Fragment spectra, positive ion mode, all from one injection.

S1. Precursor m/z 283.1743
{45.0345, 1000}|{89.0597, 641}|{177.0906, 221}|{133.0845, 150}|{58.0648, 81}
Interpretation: Best ion formula, uncertain: C12H27O7+. This ion alone may not settle the call. Retention 118.6 min.

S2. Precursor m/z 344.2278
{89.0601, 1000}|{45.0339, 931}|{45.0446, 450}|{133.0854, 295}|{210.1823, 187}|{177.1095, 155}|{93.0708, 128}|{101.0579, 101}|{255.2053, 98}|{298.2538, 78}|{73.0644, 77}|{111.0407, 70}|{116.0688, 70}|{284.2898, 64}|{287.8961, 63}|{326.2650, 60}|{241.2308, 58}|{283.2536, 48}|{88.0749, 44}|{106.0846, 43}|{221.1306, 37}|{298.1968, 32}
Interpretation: Best ion formula, uncertain: C14H34NO8+. This ion alone may not settle the call. (p = 0.81). Retention 117.9 min.
Assigned peaks: 45.0339 = C2H5O+; 73.0644 = C4H9O+; 89.0601 = C4H9O2+; 133.0854 = C6H13O3+

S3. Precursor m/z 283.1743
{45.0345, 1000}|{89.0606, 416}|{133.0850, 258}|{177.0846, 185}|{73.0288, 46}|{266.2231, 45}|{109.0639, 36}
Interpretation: Best ion formula, uncertain: C12H27O7+. This ion alone may not settle the call. Retention 116.9 min.

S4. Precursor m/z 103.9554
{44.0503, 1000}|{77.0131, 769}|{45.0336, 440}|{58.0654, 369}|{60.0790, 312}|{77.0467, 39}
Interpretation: Not annotated. Retention 118.2 min.

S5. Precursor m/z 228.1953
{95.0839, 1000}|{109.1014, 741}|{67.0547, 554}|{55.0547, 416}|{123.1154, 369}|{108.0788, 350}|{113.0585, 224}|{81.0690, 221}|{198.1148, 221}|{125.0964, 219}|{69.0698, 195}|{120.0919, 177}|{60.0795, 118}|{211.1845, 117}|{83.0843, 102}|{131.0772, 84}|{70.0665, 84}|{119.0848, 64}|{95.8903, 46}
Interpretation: Ion formula C13H26NO2+; adduct and structure open. Retention 117.0 min.

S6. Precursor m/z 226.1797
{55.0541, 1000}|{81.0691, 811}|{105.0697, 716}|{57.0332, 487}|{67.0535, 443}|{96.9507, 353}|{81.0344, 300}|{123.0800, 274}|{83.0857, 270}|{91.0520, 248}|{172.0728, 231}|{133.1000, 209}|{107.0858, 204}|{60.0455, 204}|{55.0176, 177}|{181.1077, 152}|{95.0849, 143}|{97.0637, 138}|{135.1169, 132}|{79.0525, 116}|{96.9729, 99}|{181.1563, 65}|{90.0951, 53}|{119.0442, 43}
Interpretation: Best ion formula, uncertain: C13H24NO2+. (p = 0.89). Retention 118.3 min.
Assigned peaks: 55.0176 = C3H3O+; 55.0541 = C4H7+; 57.0332 = C3H5O+; 67.0535 = C5H7+; 81.0691 = C6H9+; 83.0857 = C6H11+; 95.0849 = C7H11+; 97.0637 = C6H9O+; 105.0697 = C8H9+; 107.0858 = C8H11+; 123.0800 = C8H11O+; 135.1169 = C10H15+

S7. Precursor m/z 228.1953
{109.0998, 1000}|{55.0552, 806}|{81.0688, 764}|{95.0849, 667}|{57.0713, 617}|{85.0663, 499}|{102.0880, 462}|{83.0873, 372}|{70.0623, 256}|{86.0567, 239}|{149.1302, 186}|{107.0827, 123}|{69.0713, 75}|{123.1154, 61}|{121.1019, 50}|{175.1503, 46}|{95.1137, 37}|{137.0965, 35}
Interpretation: Ion formula C13H26NO2+; adduct and structure open. A better scan would help confirm this. Retention 117.6 min.

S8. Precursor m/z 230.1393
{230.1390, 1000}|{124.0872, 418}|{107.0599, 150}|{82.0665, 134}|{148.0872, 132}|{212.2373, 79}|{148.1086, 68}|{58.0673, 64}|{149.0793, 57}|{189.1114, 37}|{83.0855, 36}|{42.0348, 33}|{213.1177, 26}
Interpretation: Ion formula C12H16N5+; adduct and structure open. Class: Diazines. A better scan would help confirm this. (p = 0.98). Retention 117.4 min.
Assigned peaks: 83.0855 = C6H11+; 107.0599 = C6H7N2+; 124.0872 = C6H10N3+; 148.0872 = C8H10N3+; 230.1390 = C12H16N5+ (precursor)

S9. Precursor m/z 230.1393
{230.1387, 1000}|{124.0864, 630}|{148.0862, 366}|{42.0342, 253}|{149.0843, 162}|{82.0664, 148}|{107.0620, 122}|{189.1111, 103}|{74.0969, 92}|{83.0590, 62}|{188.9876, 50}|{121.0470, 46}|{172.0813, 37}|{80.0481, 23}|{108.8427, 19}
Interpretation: Ion formula C12H16N5+; adduct and structure open. Class: Diazines. A better scan would help confirm this. (p = 0.98). Retention 118.5 min.
Assigned peaks: 42.0342 = C2H4N+; 74.0969 = C4H12N+; 124.0864 = C6H10N3+; 148.0862 = C8H10N3+; 230.1387 = C12H16N5+ (precursor)

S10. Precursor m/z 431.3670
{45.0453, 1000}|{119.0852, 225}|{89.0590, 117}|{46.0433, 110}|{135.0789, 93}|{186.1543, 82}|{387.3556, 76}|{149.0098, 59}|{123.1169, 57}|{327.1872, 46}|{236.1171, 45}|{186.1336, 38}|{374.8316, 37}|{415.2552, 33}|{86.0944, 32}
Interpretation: Low-mass fragments fit 123.1169 C9H15+, 119.0852 C9H11+, 89.0590 C4H9O2+. Retention 117.3 min.

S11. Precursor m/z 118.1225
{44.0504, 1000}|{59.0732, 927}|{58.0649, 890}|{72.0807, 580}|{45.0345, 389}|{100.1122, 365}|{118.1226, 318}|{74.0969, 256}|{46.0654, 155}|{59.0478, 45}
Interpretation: Likely N,N-Diethylethanolamine, CCN(CC)CCO (C6H15NO, [M+H]+). Class: Organonitrogen compounds. (p = 0.80). Retention 117.8 min.
Assigned peaks: 44.0504 = C2H6N+; 46.0654 = C2H8N+; 58.0649 = C3H8N+; 72.0807 = C4H10N+; 74.0969 = C4H12N+; 100.1122 = C6H14N+; 118.1226 = C6H16NO+ (precursor)
Candidates for C6H15NO [M+H]+, with the chance of each: N,N-Diethylethanolamine, CCN(CC)CCO, p=0.80; not listed, p=0.20

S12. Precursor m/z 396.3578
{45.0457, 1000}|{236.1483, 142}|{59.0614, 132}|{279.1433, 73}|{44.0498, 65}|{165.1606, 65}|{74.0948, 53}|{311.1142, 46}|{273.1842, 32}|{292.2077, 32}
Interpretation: Low-mass fragments fit 44.0498 C2H6N+. Candidate ion formulas, none certain: C23H46N3O2+ (score 0.24, explains 40%). Retention 117.2 min.

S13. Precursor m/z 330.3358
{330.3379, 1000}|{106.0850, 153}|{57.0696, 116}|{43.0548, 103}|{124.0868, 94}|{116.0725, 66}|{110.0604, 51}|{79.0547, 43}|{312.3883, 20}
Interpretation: Best ion formula, uncertain: C20H44NO2+. Retention 117.6 min.

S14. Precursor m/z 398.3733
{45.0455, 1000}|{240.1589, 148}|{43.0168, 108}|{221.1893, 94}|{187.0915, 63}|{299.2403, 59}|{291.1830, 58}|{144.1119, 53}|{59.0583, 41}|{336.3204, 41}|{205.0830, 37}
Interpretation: Candidate ion formulas, none certain: C23H48N3O2+ (score 0.08, explains 35%). Retention 117.2 min.

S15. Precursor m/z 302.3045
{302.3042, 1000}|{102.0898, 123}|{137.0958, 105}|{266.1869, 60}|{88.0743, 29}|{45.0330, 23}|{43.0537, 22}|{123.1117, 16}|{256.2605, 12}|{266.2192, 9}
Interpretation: Best ion formula, uncertain: C18H40NO2+. Retention 117.6 min.

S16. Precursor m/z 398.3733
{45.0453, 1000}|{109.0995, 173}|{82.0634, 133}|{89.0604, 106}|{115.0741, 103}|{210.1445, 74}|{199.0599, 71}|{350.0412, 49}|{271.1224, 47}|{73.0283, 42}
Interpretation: Low-mass fragments fit 89.0604 C4H9O2+. Candidate ion formulas, none certain: C23H48N3O2+ (score 0.31, explains 52%). Retention 118.2 min.

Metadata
Organism: Homo sapiens
MS platform: 6545 Q-TOF LC/MS
Study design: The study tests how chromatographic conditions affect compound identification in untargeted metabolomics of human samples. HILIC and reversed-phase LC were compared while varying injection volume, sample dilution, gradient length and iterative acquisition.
Dose: 5 uL injection
Dataset: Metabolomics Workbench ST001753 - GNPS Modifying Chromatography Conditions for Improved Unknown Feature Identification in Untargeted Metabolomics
